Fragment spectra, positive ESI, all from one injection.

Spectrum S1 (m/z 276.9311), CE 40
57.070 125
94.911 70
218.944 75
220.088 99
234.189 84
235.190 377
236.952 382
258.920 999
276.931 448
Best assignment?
Likely inorganic or metal-containing ion. tR 1031 s.

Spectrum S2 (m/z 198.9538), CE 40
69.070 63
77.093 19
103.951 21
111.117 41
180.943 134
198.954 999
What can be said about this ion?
[M+Na]+ of CH6O6P2, probably Medronic acid, O=P(O)(O)CP(=O)(O)O. tR 1031 s.

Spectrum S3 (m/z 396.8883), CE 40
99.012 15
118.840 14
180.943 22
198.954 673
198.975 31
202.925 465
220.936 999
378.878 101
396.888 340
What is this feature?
Likely inorganic or metal-containing ion. The spectrum may be mixed. tR 1032 s.

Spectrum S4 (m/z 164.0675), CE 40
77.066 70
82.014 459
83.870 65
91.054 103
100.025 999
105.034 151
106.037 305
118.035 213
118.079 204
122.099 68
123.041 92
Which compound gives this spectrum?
Reads as magnesium adduct ion (MgC6H10N3O+). tR 1028 s.

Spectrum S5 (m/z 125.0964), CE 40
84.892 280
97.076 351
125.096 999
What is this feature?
Best ion formula, uncertain: C8H13O+. This ion alone may not settle the call. The spectrum may be mixed. tR 1036 s.

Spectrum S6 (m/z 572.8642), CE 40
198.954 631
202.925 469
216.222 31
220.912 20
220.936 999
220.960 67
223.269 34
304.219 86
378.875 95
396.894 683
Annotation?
Likely inorganic or metal-containing ion. tR 1022 s.

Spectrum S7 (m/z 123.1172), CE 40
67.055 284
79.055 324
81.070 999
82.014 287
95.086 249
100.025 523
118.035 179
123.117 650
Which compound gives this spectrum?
Best ion formula, uncertain: C9H15+. The spectrum may be mixed. tR 1032 s.
Annotated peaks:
- 67.055 C5H7+
- 79.055 C6H7+
- 81.070 C6H9+
- 95.086 C7H11+
- 123.117 precursor

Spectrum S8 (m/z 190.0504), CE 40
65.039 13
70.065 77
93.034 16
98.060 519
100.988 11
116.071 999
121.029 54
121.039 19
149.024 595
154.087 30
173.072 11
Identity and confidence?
Best ion formula, uncertain: C10H8NO3+. The spectrum may be mixed. tR 1035 s.

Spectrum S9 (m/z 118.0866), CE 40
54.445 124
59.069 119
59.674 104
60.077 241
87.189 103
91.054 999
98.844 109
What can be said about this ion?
Best ion formula, uncertain: C5H12NO2+. Much of the strong signal is not assigned to this ion. tR 1030 s.

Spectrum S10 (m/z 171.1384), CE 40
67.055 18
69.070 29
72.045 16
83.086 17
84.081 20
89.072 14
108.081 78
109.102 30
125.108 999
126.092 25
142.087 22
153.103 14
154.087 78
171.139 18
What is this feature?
Best ion formula, uncertain: C10H19O2+. The spectrum may be mixed. tR 1027 s.

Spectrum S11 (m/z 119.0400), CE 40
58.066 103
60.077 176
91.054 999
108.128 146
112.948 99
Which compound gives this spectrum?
Fragments with one fitting formula: 58.066 C3H8N+. Formula: undetermined. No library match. The spectrum may be mixed. tR 1035 s.

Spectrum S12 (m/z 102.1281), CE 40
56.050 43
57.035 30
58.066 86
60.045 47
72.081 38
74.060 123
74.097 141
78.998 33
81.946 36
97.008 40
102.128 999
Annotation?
Ion formula C6H16N+; adduct and structure open. This scan alone may not settle the call. The spectrum may be mixed. tR 1027 s.

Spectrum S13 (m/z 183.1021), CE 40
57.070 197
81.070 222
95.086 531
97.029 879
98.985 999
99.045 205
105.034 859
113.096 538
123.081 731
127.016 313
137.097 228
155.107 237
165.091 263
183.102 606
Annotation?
Ion formula C10H15O3+; adduct and structure open. tR 1034 s.
Annotated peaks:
- 57.070 C4H9+
- 81.070 C6H9+
- 95.086 C7H11+
- 97.029 C5H5O2+
- 99.045 C5H7O2+
- 105.034 C7H5O+
- 113.096 C7H13O+
- 123.081 C8H11O+
- 137.097 C9H13O+
- 155.107 C9H15O2+
- 165.091 C10H13O2+
- 183.102 precursor

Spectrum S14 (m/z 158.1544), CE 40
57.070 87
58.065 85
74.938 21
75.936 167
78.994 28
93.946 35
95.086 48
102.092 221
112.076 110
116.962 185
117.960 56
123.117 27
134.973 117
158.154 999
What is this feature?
Best ion formula, uncertain: C9H20NO+. tR 1035 s.

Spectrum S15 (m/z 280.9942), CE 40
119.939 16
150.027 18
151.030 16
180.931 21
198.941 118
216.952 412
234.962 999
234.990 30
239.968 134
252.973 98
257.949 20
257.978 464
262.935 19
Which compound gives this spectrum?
Likely inorganic or metal-containing ion. tR 1035 s.

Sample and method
Acquired on: Thermo Q Exactive HF-X Orbitrap
Run type: pooled QC
Method: positive ion data-dependent MS/MS
Run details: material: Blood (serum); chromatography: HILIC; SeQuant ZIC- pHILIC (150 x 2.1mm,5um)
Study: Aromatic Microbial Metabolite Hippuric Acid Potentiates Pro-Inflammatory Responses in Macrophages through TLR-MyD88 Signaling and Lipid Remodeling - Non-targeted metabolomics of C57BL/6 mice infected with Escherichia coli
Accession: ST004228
